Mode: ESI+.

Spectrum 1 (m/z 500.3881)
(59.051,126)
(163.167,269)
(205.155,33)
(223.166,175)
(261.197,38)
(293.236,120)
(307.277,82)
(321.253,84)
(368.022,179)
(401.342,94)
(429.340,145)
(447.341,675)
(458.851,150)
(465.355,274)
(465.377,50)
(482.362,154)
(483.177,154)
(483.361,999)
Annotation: Tentative formulas, best first: C27H54N3O3S+ (56% of fragment height). Precursor loses NH3 to 483.361. Observed at 48 s.

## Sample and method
Study organism: Homo sapiens
Dataset: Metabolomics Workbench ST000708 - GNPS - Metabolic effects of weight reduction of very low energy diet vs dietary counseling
